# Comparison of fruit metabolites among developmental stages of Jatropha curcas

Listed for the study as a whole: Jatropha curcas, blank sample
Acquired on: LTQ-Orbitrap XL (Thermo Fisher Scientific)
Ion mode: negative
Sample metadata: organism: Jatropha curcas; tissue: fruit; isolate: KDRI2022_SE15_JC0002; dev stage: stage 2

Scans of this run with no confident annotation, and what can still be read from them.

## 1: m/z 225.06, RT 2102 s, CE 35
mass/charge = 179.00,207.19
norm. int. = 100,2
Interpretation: Ion formula probably C7H13O8-. This scan alone may not settle the call.

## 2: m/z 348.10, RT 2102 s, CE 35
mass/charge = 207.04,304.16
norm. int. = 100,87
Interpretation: [M-H]- of C16H19N3O4S; a weak lead is Ampicillin, CC1(C)SC2C(NC(=O)C(N)c3ccccc3)C(=O)N2C1C(=O)O or something close to it. This scan alone may not settle the call. (p = 0.68).
Candidates for C16H19N3O4S [M-H]-, with the chance of each: 0.68 Ampicillin, CC1(C)SC2C(NC(=O)C(N)c3ccccc3)C(=O)N2C1C(=O)O; 0.03 Penicillin T, CC1(C)SC2C(NC(=O)Cc3ccc(N)cc3)C(=O)N2C1C(=O)O; 0.29 not listed

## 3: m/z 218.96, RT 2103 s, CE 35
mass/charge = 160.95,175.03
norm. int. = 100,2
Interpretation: Ion formula probably C8H5Cl2O3-.

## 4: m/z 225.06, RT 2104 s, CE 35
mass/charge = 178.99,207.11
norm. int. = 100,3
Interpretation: Ion formula probably C7H13O8-.

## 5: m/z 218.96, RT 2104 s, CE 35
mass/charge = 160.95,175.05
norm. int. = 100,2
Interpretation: Ion formula probably C8H5Cl2O3-. This scan alone may not settle the call.

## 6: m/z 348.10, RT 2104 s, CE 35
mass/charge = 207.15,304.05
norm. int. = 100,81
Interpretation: Ion formula probably C16H18N3O4S-. This scan alone may not settle the call.

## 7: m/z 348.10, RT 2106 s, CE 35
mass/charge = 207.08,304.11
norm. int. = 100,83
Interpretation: Likely Ampicillin, CC1(C)SC2C(NC(=O)C(N)c3ccccc3)C(=O)N2C1C(=O)O or a close isomer (C16H19N3O4S, [M-H]-). This scan alone may not settle the call. (p = 0.75).
Candidates for C16H19N3O4S [M-H]-, with the chance of each: 0.16 Ampicillin, CC1(C)SC2C(NC(=O)C(N)c3ccccc3)C(=O)N2C1C(=O)O; 0.03 Penicillin T, CC1(C)SC2C(NC(=O)Cc3ccc(N)cc3)C(=O)N2C1C(=O)O; 0.81 not listed

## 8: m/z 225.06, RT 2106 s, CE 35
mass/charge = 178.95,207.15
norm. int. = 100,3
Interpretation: Ion formula probably C7H13O8-.
